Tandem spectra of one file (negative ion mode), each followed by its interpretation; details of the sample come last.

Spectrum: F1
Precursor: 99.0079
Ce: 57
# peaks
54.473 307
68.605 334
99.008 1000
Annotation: Ion formula probably C4H3O3-. Another ion of the same compound would help confirm this. Elutes at 1.1 min.

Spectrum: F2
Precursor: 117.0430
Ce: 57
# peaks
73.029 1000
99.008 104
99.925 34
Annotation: Unknown. The spectrum may be mixed. Elutes at 1.1 min.

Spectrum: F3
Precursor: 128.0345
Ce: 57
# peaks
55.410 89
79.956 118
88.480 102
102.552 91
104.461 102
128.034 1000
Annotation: Ion formula probably C5H6NO3-. This scan alone may not settle the call. Elutes at 1.1 min.

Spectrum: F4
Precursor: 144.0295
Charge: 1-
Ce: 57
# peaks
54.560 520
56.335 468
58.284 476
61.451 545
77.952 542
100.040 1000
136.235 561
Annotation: Composition C5H6NO4-; not identified further. This scan alone may not settle the call. Some main peaks are unassigned, so the spectrum may be mixed. Elutes at 1.1 min.

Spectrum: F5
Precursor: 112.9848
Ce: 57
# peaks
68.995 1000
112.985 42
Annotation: [M-H]- of C2HF3O2, probably Trifluoroacetic acid, O=C(O)C(F)(F)F. This scan alone may not settle the call. (p = 0.76). Elutes at 1.1 min.
Ranked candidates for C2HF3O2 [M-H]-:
  Trifluoroacetic acid, O=C(O)C(F)(F)F: 76%
  none of these: 24%
Peaks:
  68.995 CF3- (CO2 lost)
  112.985 C2F3O2- (precursor)

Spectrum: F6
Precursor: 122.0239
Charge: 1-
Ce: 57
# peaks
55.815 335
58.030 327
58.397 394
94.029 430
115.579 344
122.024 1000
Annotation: Ion formula probably C6H4NO2-. This scan alone may not settle the call. Elutes at 1.1 min.

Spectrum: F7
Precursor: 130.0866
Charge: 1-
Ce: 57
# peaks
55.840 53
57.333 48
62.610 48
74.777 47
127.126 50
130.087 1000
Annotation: Ion formula probably C6H12NO2-. This scan alone may not settle the call. Elutes at 1.2 min.

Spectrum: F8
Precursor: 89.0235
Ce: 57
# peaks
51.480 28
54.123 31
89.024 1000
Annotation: Ion formula probably C3H5O3-. This scan alone may not settle the call. Elutes at 1.2 min.

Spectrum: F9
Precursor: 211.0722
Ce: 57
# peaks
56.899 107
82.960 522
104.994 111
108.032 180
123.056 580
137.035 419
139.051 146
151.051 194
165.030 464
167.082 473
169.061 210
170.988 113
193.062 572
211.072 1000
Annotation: Precursor loses H2O to 193.062, C2H2O to 169.061, CO2 to 167.082, C2H6O to 165.030. Elutes at 1.2 min.

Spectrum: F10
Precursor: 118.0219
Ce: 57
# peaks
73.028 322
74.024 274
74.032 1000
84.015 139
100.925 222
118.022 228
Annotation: Ion formula probably C4H5O4-. The selected precursor is its M+1 isotope peak. Elutes at 1.2 min.

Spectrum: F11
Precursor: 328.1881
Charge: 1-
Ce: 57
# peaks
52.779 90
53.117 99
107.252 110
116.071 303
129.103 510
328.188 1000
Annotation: Composition C15H26N3O5-; not identified further. (p = 0.94). Elutes at 1.2 min.
Peaks:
  116.071 C5H10NO2-
  129.103 C6H13N2O-
  328.188 C15H26N3O5- (precursor)

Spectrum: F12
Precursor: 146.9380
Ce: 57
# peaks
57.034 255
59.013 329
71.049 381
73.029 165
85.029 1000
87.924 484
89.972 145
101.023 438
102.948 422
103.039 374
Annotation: Precursor loses CO2 to 102.948. The spectrum may be mixed. Elutes at 1.2 min.

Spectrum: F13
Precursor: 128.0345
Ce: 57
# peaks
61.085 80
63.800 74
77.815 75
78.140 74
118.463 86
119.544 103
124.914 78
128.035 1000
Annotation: Ion formula probably C5H6NO3-. This scan alone may not settle the call. Elutes at 1.2 min.

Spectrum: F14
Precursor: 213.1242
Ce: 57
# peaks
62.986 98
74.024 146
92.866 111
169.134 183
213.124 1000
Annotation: Likely formula C10H18N2O3 ([M-H]-, ion C10H17N2O3-). (p = 0.89). Elutes at 1.2 min.
Ranked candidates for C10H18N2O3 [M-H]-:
  2-(4-pyrrolidin-1-ylbutanoylamino)acetic acid, O=C(O)CNC(=O)CCCN1CCCC1 (in silico): 12%
  none of these: 88%
Peaks:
  74.024 C2H4NO2-
  169.134 C9H17N2O- (CO2 lost)
  213.124 C10H17N2O3- (precursor)

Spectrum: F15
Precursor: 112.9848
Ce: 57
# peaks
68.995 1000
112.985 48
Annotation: [M-H]- of C2HF3O2, probably Trifluoroacetic acid, O=C(O)C(F)(F)F. Likely class: Carboxylic acids and derivatives. This scan alone may not settle the call. (p = 0.78). Elutes at 1.2 min.
Ranked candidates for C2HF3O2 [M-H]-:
  Trifluoroacetic acid, O=C(O)C(F)(F)F: 78%
  none of these: 22%
Peaks:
  68.995 CF3- (CO2 lost)
  112.985 C2F3O2- (precursor)

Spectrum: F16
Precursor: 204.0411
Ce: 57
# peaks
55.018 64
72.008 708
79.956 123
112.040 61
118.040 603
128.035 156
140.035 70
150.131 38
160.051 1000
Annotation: Likely formula C9H7N3O3 ([M-H]-, ion C9H6N3O3-). (p = 0.88) The spectrum may be mixed. Elutes at 1.2 min.
Peaks:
  55.018 C3H3O-
  72.008 C2H2NO2-
  118.040 C6H4N3- (C3H2O3 lost)
  160.051 C8H6N3O- (CO2 lost)

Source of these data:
Instrument: Thermo Q Exactive HF hybrid Orbitrap
Run type: medium control
Dose: 20 µM
Material: bacterial growth medium
Treatment: Metoclopramidehydrochloride
Medium: Brain Heart Infusion
Sample: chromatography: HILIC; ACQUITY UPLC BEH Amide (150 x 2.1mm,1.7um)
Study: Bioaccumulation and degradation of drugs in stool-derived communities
